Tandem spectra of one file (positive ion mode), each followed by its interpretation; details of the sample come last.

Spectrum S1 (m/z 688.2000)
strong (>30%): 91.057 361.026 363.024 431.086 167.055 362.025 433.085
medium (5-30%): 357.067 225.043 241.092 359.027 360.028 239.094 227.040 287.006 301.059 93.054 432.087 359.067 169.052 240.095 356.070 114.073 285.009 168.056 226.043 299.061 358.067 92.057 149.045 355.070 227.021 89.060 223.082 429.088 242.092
Fragments with one fitting formula: 93.054 C3H9O3+, 89.060 C4H9O2+. Retention time: 691 s.

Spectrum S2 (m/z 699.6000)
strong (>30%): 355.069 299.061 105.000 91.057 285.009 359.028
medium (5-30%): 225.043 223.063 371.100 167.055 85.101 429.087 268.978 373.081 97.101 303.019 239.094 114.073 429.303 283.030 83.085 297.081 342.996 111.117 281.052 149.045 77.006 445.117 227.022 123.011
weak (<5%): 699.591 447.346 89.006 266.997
Fragments with one fitting formula: 111.117 C8H15+, 97.101 C7H13+, 85.101 C6H13+, 83.085 C6H11+. Retention time: 759 s.

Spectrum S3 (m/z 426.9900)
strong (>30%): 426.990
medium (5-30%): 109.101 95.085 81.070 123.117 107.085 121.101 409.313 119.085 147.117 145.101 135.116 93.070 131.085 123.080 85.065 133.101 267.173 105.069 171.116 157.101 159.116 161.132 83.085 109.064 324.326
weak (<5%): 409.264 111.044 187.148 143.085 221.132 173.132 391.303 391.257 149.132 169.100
Fragments with one fitting formula: 173.132 C13H17+, 171.116 C13H15+, 169.100 C13H13+, 161.132 C12H17+, 159.116 C12H15+, 157.101 C12H13+, 149.132 C11H17+, 147.117 C11H15+, 143.085 C11H11+, 135.116 C10H15+, 131.085 C10H11+, 123.117 C9H15+, 119.085 C9H11+, 111.044 C6H7O2+, 109.101 C8H13+, 107.085 C8H11+, 105.069 C8H9+, 95.085 C7H11+, 93.070 C7H9+, 85.065 C5H9O+, 83.085 C6H11+, 81.070 C6H9+. Retention time: 669 s.

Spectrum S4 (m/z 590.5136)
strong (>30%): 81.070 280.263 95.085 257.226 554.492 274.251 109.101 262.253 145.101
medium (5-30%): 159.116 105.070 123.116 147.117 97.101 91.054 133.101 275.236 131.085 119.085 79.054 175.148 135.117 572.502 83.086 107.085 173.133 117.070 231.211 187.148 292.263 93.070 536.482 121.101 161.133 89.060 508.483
Tentatively the lipid Cer 37:4;O3 (C37H67NO4, [M+H]+). Retention time: 729 s.
Peak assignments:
- 572.502 C37H66NO3+
- 554.492 C37H64NO2+
- 536.482 C37H62NO+
- 292.263 C19H34NO+
- 280.263 C18H34NO+
- 275.236 C19H31O+
- 274.251 C19H32N+
- 262.253 C18H32N+
- 257.226 C19H29+
- 231.211 C17H27+
- 187.148 C14H19+
- 175.148 C13H19+
- 173.133 C13H17+
- 161.133 C12H17+
- 159.116 C12H15+
- 147.117 C11H15+
- 135.117 C10H15+
- 131.085 C10H11+
- 123.116 C9H15+
- 119.085 C9H11+
- 117.070 C9H9+
- 109.101 C8H13+
- 107.085 C8H11+
- 105.070 C8H9+
- 97.101 C7H13+
- 95.085 C7H11+
- 93.070 C7H9+
- 91.054 C7H7+
- 83.086 C6H11+
- 81.070 C6H9+
- 79.054 C6H7+

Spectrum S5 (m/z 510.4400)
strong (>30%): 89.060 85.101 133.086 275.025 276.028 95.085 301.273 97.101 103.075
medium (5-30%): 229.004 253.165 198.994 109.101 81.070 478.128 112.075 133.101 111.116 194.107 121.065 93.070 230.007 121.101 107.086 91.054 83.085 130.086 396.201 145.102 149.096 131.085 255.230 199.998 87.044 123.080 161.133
Fragments with one fitting formula: 161.133 C12H17+, 149.096 C10H13O+, 131.085 C10H11+, 130.086 C6H12NO2+, 123.080 C8H11O+, 121.065 C8H9O+, 112.075 C6H10NO+, 111.116 C8H15+, 109.101 C8H13+, 107.086 C8H11+, 103.075 C5H11O2+, 97.101 C7H13+, 95.085 C7H11+, 93.070 C7H9+, 91.054 C7H7+, 89.060 C4H9O2+, 87.044 C4H7O2+, 85.101 C6H13+, 83.085 C6H11+, 81.070 C6H9+. Possible markers: 89.060 (polyethylene glycol unit). Retention time: 684 s.

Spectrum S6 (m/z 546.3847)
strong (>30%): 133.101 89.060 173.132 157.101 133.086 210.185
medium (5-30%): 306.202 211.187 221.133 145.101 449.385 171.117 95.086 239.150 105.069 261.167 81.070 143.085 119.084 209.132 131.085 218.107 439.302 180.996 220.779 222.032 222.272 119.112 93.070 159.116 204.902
Fragments with one fitting formula: 173.132 C13H17+, 171.117 C13H15+, 159.116 C12H15+, 157.101 C12H13+, 143.085 C11H11+, 131.085 C10H11+, 105.069 C8H9+, 95.086 C7H11+, 93.070 C7H9+, 89.060 C4H9O2+, 81.070 C6H9+. Possible markers: 89.060 (polyethylene glycol unit). Retention time: 764 s.

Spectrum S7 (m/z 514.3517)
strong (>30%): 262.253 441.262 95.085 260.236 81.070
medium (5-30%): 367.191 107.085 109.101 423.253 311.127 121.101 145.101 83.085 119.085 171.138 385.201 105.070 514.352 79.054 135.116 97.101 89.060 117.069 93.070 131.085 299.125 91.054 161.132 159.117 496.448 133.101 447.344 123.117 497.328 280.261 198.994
Ion formula probably C31H48NO5+. Retention time: 673 s.
Peak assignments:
- 514.352 precursor
- 497.328 C31H45O5+
- 441.262 C27H37O5+
- 385.201 C23H29O5+
- 262.253 C18H32N+
- 260.236 C18H30N+
- 171.138 C10H19O2+
- 161.132 C12H17+
- 159.117 C12H15+
- 135.116 C10H15+
- 131.085 C10H11+
- 123.117 C9H15+
- 119.085 C9H11+
- 117.069 C9H9+
- 109.101 C8H13+
- 107.085 C8H11+
- 105.070 C8H9+
- 97.101 C7H13+
- 95.085 C7H11+
- 93.070 C7H9+
- 91.054 C7H7+
- 83.085 C6H11+
- 81.070 C6H9+
- 79.054 C6H7+
